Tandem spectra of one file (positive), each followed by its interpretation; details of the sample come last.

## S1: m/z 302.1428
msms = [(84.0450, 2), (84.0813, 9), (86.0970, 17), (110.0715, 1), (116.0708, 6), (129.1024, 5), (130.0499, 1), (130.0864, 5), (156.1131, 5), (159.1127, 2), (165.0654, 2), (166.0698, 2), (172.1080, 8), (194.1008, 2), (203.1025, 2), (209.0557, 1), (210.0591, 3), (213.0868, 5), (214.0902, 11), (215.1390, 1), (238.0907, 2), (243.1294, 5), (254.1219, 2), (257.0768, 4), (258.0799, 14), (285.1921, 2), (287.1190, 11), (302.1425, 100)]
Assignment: Ion formula C13H21N2O6+; adduct and structure open. What was isolated is the M+1 isotope of that ion. tR 0.9 min.

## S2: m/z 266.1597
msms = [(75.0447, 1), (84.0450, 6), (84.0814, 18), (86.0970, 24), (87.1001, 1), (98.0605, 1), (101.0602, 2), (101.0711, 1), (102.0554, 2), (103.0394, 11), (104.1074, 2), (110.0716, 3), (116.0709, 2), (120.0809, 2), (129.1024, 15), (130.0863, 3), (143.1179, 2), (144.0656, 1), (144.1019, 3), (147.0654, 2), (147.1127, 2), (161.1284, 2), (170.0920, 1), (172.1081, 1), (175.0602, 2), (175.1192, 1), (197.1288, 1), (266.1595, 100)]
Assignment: Losses from the precursor: C6H12O6 to 86.0970. Low-mass fragments fit 172.1081 C7H14N3O2+, 161.1284 C7H17N2O2+, 147.1127 C6H15N2O2+, 147.0654 C6H11O4+, 144.1019 C7H14NO2+, 143.1179 C7H15N2O+, 130.0863 C6H12NO2+, 129.1024 C6H13N2O+, 116.0709 C5H10NO2+, 110.0716 C5H8N3+, 104.1074 C5H14NO+, 103.0394 C4H7O3+, 102.0554 C4H8NO2+, 101.0602 C5H9O2+, 98.0605 C5H8NO+, 86.0970 C5H12N+, 84.0814 C5H10N+, 84.0450 C4H6NO+, 75.0447 C3H7O2+. No formula scored well. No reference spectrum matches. tR 0.9 min.

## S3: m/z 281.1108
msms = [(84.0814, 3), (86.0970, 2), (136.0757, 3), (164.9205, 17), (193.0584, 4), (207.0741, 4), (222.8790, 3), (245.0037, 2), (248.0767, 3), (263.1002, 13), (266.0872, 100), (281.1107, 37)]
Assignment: Best ion formula, uncertain: C11H18N2NaO5+. Estimated probability 0.53. tR 0.8 min.
Peak formulas, by exact mass: 263.1002: C11H16N2NaO4+ loss of H2O | 266.0872: C10H15N2NaO5+• | 281.1107: C11H18N2NaO5+ precursor
Possible structures for C11H18N2O5 [M+Na]+ (probability): COC1=C(N)CC(O)(CO)CC1=NC=C(O)CO (in silico) 0.16 | not listed 0.84

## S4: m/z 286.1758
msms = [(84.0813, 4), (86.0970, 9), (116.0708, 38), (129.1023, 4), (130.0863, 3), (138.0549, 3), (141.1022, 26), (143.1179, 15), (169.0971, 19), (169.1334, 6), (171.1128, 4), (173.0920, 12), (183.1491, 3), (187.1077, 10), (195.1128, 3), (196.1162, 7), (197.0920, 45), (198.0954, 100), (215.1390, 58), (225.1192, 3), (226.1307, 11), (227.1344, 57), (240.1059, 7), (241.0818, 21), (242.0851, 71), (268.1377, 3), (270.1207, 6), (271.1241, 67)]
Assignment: Likely formula C13H23N3O4 ([M+H]+, ion C13H24N3O4+). tR 1.2 min.

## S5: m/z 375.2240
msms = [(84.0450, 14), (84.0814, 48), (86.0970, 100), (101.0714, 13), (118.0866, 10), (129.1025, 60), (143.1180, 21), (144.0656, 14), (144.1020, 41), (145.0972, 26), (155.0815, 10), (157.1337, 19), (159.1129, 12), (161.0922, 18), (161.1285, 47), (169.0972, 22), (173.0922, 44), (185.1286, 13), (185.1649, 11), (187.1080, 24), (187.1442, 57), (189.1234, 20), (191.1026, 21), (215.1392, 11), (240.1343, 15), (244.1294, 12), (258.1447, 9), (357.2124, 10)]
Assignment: Likely formula C16H30N4O6 ([M+H]+, ion C16H31N4O6+). Estimated probability 0.89. tR 1.4 min.
Peak formulas, by exact mass: 84.0450: C4H6NO+ | 84.0814: C5H10N+ | 86.0970: C5H12N+ | 101.0714: C4H9N2O+ | 118.0866: C5H12NO2+ | 129.1025: C6H13N2O+ | 143.1180: C7H15N2O+ | 144.0656: C6H10NO3+ | 144.1020: C7H14NO2+ | 145.0972: C6H13N2O2+ | 155.0815: C7H11N2O2+ | 157.1337: C8H17N2O+ | 159.1129: C7H15N2O2+ | 161.0922: C6H13N2O3+ | 161.1285: C7H17N2O2+ | 169.0972: C8H13N2O2+ | 173.0922: C7H13N2O3+ | 185.1286: C9H17N2O2+ loss of C7H14N2O4 | 185.1649: C10H21N2O+ loss of C6H10N2O5 | 187.1080: C8H15N2O3+ loss of C8H16N2O3 | 187.1442: C9H19N2O2+ loss of C7H12N2O4 | 189.1234: C8H17N2O3+ loss of C8H14N2O3 | 191.1026: C7H15N2O4+ loss of C9H16N2O2 | 215.1392: C10H19N2O3+ loss of C6H12N2O3 | 240.1343: C11H18N3O3+ loss of C5H13NO3 | 244.1294: C10H18N3O4+ loss of C6H13NO2 | 258.1447: C11H20N3O4+ loss of C5H11NO2

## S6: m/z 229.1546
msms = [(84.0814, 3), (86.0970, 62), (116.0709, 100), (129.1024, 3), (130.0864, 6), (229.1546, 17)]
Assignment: Tentatively H-Ile-Pro-OH, CCC(C)C(N)C(=O)N1CCCC1C(=O)O or a related isomer (C11H20N2O3, [M+H]+). Likely class: Carboxylic acids and derivatives. Estimated probability 0.51. tR 1.3 min.
Peak formulas, by exact mass: 86.0970: C5H12N+ loss of C6H9NO3 | 116.0709: C5H10NO2+ loss of C6H11NO | 130.0864: C6H12NO2+ loss of C5H9NO | 229.1546: C11H21N2O3+ precursor
Possible structures for C11H20N2O3 [M+H]+ (probability): H-Ile-Pro-OH, CCC(C)C(N)C(=O)N1CCCC1C(=O)O 0.18 | Leucylproline, CC(C)CC(N)C(=O)N1CCCC1C(=O)O 0.14 | not listed 0.68

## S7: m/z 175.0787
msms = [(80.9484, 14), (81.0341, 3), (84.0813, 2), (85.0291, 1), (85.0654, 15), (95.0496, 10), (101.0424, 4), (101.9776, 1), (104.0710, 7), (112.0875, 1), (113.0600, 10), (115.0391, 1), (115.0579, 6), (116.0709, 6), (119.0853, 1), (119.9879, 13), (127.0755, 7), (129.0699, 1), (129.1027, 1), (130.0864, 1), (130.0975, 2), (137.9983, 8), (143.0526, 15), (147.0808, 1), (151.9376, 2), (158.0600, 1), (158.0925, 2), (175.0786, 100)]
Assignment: Losses from the precursor: CH4O to 143.0526, CH4S to 127.0755, C2H4O2 to 115.0579. Low-mass fragments fit 130.0975 C5H12N3O+, 129.1027 C6H13N2O+, 127.0755 C7H11O2+, 113.0600 C6H9O2+, 85.0654 C5H9O+. No formula scored well. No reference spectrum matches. tR 0.8 min.

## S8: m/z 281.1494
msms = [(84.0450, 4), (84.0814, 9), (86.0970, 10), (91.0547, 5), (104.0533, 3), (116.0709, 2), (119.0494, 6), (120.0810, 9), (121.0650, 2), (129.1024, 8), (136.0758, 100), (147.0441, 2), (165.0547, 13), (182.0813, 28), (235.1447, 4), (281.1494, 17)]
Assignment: Likely formula C14H20N2O4 ([M+H]+, ion C14H21N2O4+). Estimated probability 0.98. tR 1.4 min.
Peak formulas, by exact mass: 84.0450: C4H6NO+ loss of C10H15NO3 | 84.0814: C5H10N+ loss of C9H11NO4 | 86.0970: C5H12N+ loss of C9H9NO4 | 91.0547: C7H7+ loss of C7H14N2O4 | 119.0494: C8H7O+ loss of C6H14N2O3 | 120.0810: C8H10N+ loss of C6H11NO4 | 129.1024: C6H13N2O+ loss of C8H8O3 | 136.0758: C8H10NO+ loss of C6H11NO3 | 165.0547: C9H9O3+ loss of C5H12N2O | 182.0813: C9H12NO3+ loss of C5H9NO | 281.1494: C14H21N2O4+ precursor
Possible structures for C14H20N2O4 [M+H]+ (probability): Val-Tyr, CC(C)C(N)C(=O)NC(Cc1ccc(O)cc1)C(=O)O 0.13 | 2-(5-aminopentanoylamino)-3-(4-hydroxyphenyl)propanoic acid, NCCCCC(=O)NC(Cc1ccc(O)cc1)C(=O)O 0.09 | Tyrosyl-Valine, CC(C)C(NC(=O)C(N)Cc1ccc(O)cc1)C(=O)O 0.06 | not listed 0.72

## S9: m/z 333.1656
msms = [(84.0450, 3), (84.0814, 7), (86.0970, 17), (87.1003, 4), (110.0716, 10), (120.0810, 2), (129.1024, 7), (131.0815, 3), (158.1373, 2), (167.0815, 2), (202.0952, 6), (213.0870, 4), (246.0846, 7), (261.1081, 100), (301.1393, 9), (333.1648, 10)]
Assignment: Best ion formula, uncertain: C14H25N2O7+. This ion alone may not settle the call. Estimated probability 0.72. tR 1.1 min.
Peak formulas, by exact mass: 84.0814: C5H10N+ | 86.0970: C5H12N+ | 129.1024: C6H13N2O+ | 261.1081: C10H17N2O6+ loss of C4H8O | 301.1393: C13H21N2O6+ loss of CH4O | 333.1648: C14H25N2O7+ precursor

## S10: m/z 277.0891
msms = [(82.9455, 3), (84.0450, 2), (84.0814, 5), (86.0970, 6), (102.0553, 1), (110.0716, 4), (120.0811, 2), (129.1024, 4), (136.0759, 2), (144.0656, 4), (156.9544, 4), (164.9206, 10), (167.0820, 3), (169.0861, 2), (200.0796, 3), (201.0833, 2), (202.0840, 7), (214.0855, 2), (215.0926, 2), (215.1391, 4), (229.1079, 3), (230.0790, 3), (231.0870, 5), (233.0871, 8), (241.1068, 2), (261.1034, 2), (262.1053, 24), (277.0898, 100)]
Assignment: Low-mass fragments fit 144.0656 C6H10NO3+, 129.1024 C6H13N2O+, 110.0716 C5H8N3+, 102.0553 C4H8NO2+. No formula scored well. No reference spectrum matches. tR 0.8 min.

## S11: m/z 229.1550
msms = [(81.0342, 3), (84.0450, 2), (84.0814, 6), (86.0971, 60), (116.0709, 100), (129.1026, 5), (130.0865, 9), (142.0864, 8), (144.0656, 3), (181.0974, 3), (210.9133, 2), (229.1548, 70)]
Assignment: Tentatively H-Ile-Pro-OH, CCC(C)C(N)C(=O)N1CCCC1C(=O)O or a related isomer (C11H20N2O3, [M+H]+). Likely class: Carboxylic acids and derivatives. Estimated probability 0.51. tR 0.7 min.
Peak formulas, by exact mass: 84.0814: C5H10N+ loss of C6H11NO3 | 86.0971: C5H12N+ loss of C6H9NO3 | 116.0709: C5H10NO2+ loss of C6H11NO | 129.1026: C6H13N2O+ loss of C5H8O2 | 130.0865: C6H12NO2+ loss of C5H9NO | 142.0864: C7H12NO2+ loss of C4H9NO | 229.1548: C11H21N2O3+ precursor
Possible structures for C11H20N2O3 [M+H]+ (probability): H-Ile-Pro-OH, CCC(C)C(N)C(=O)N1CCCC1C(=O)O 0.18 | Leucylproline, CC(C)CC(N)C(=O)N1CCCC1C(=O)O 0.14 | not listed 0.68

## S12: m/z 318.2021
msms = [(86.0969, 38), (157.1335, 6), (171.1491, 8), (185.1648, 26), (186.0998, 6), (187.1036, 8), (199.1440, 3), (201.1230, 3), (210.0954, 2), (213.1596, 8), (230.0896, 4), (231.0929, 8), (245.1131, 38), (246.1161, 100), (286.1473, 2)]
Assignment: Likely formula C14H27N3O5 ([M+H]+, ion C14H28N3O5+). Estimated probability 0.98. tR 1.1 min.
Peak formulas, by exact mass: 86.0969: C5H12N+ | 157.1335: C8H17N2O+ loss of C6H11NO4 | 171.1491: C9H19N2O+ loss of C5H9NO4 | 185.1648: C10H21N2O+ loss of C4H7NO4 | 213.1596: C11H21N2O2+ loss of C3H7NO3 | 245.1131: C10H17N2O5+ loss of C4H11N

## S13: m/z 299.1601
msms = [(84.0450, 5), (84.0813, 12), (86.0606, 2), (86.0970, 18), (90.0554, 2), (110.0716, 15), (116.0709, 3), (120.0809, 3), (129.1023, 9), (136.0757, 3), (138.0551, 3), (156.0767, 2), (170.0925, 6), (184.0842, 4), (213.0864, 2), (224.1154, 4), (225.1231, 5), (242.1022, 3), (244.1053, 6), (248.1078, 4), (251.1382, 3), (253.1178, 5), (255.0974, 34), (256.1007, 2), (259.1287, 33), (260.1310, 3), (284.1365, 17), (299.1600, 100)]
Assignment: Best ion formula, uncertain: C14H23N2O5+. This ion alone may not settle the call. Estimated probability 0.66. tR 0.9 min.
Peak formulas, by exact mass: 84.0450: C4H6NO+ | 84.0813: C5H10N+ | 86.0606: C4H8NO+ | 86.0970: C5H12N+ | 90.0554: C3H8NO2+ | 116.0709: C5H10NO2+ loss of C9H13NO3 | 120.0809: C8H10N+ loss of C6H13NO5 | 129.1023: C6H13N2O+ loss of C8H10O4 | 136.0757: C8H10NO+ loss of C6H13NO4 | 138.0551: C7H8NO2+ loss of C7H15NO3 | 184.0842: C8H12N2O3+• | 213.0864: C9H13N2O4+ loss of C5H10O | 224.1154: C11H16N2O3+• | 225.1231: C11H17N2O3+ loss of C3H6O2 | 242.1022: C11H16NO5+ loss of C3H7N | 244.1053: C10H16N2O5+• | 253.1178: C12H17N2O4+ loss of C2H6O | 255.0974: C11H15N2O5+ loss of C3H8 | 259.1287: C11H19N2O5+ loss of C3H4 | 284.1365: C13H20N2O5+• | 299.1600: C14H23N2O5+ precursor

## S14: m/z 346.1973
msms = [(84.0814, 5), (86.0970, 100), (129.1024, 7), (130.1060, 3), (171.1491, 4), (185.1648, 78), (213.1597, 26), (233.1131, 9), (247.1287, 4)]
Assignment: Likely formula C15H27N3O6 ([M+H]+, ion C15H28N3O6+). Likely class: Polypeptides. Estimated probability 1.00. tR 1.5 min.
Peak formulas, by exact mass: 84.0814: C5H10N+ | 86.0970: C5H12N+ | 129.1024: C6H13N2O+ | 171.1491: C9H19N2O+ loss of C6H9NO5 | 185.1648: C10H21N2O+ loss of C5H7NO5 | 213.1597: C11H21N2O2+ loss of C4H7NO4 | 233.1131: C9H17N2O5+ loss of C6H11NO | 247.1287: C10H19N2O5+ loss of C5H9NO
Possible structures for C15H27N3O6 [M+H]+ (probability): Leu-Val-Asp, CC(C)CC(N)C(=O)NC(C(=O)NC(CC(=O)O)C(=O)O)C(C)C 0.30 | Ile-Val-Asp, CCC(C)C(N)C(=O)NC(C(=O)NC(CC(=O)O)C(=O)O)C(C)C 0.10 | not listed 0.60

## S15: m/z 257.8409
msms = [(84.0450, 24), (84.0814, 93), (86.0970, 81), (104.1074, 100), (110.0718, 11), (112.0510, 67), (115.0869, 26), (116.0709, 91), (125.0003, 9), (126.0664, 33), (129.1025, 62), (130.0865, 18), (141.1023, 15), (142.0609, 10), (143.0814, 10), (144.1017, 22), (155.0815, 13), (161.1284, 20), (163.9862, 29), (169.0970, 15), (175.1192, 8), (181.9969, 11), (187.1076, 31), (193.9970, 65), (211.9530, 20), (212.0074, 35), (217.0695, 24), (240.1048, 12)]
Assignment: No formula scored well. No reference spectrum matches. tR 0.8 min.

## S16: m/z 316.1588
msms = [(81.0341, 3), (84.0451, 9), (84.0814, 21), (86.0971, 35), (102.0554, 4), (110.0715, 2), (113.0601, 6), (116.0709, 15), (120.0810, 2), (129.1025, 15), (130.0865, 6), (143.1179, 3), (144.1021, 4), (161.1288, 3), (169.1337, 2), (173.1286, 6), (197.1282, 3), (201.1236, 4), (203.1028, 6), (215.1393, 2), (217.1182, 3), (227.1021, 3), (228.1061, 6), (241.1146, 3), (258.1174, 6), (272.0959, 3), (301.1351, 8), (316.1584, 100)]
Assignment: Best ion formula, uncertain: C14H23N2O6+. What was isolated is the M+1 isotope of that ion. Estimated probability 0.75. tR 0.7 min.

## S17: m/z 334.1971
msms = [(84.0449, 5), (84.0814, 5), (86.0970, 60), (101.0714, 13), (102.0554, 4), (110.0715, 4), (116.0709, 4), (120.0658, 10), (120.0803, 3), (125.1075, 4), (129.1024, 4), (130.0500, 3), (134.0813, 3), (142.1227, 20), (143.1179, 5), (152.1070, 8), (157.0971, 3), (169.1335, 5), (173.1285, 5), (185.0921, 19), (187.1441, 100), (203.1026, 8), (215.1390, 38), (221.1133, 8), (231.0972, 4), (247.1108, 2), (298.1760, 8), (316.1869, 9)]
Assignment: Tentatively Thr-Thr-Ile, CCC(C)C(NC(=O)C(NC(=O)C(N)C(C)O)C(C)O)C(=O)O or a related isomer (C14H27N3O6, [M+H]+). Likely class: Polypeptides. Estimated probability 0.50. tR 1.4 min.
Peak formulas, by exact mass: 84.0449: C4H6NO+ | 84.0814: C5H10N+ | 86.0970: C5H12N+ | 101.0714: C4H9N2O+ | 102.0554: C4H8NO2+ | 120.0658: C4H10NO3+ | 125.1075: C7H13N2+ | 142.1227: C8H16NO+ loss of C6H12N2O5 | 143.1179: C7H15N2O+ loss of C7H13NO5 | 152.1070: C9H14NO+ loss of C5H14N2O5 | 169.1335: C9H17N2O+ loss of C5H11NO5 | 173.1285: C8H17N2O2+ loss of C6H11NO4 | 185.0921: C8H13N2O3+ loss of C6H15NO3 | 187.1441: C9H19N2O2+ loss of C5H9NO4 | 203.1026: C8H15N2O4+ loss of C6H13NO2 | 215.1390: C10H19N2O3+ loss of C4H9NO3 | 221.1133: C8H17N2O5+ loss of C6H11NO | 298.1760: C14H24N3O4+ loss of 2 H2O | 316.1869: C14H26N3O5+ loss of H2O

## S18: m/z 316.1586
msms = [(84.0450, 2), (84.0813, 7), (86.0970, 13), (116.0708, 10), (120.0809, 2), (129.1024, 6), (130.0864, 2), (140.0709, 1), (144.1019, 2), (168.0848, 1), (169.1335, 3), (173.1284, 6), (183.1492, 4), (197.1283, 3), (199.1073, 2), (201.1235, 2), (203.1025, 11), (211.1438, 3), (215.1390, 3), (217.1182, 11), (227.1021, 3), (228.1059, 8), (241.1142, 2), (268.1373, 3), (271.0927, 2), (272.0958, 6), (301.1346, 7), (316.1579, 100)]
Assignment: Low-mass fragments fit 144.1019 C7H14NO2+, 140.0709 C7H10NO2+, 130.0864 C6H12NO2+, 129.1024 C6H13N2O+, 120.0809 C8H10N+, 116.0708 C5H10NO2+, 86.0970 C5H12N+, 84.0813 C5H10N+, 84.0450 C4H6NO+. No formula scored well. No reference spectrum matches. tR 1.1 min.

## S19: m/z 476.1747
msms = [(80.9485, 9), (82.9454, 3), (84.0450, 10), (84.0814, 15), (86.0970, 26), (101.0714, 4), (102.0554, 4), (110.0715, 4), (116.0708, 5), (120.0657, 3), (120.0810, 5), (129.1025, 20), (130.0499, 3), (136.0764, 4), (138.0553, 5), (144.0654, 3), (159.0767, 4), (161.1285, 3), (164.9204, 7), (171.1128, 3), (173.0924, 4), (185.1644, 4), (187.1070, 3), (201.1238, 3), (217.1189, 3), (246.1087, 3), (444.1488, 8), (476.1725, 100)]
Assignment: Losses from the precursor: CH4O to 444.1488. Low-mass fragments fit 173.0924 C7H13N2O3+, 171.1128 C8H15N2O2+, 161.1285 C7H17N2O2+, 159.0767 C6H11N2O3+, 144.0654 C6H10NO3+, 138.0553 C7H8NO2+, 136.0764 C8H10NO+, 130.0499 C5H8NO3+, 129.1025 C6H13N2O+, 120.0810 C8H10N+, 120.0657 C4H10NO3+, 116.0708 C5H10NO2+, 110.0715 C5H8N3+, 102.0554 C4H8NO2+, 101.0714 C4H9N2O+, 86.0970 C5H12N+, 84.0814 C5H10N+, 84.0450 C4H6NO+. Formula candidates: C25H26N5O3S+ (score 0.14, explains 82%). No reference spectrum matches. tR 0.7 min.

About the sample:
Source given for the study: environmental samples
Instrument: Q Exactive
Sample: material: seawater dissolved organic matter; extract: PPL solid-phase extraction; method: positive mode
Title: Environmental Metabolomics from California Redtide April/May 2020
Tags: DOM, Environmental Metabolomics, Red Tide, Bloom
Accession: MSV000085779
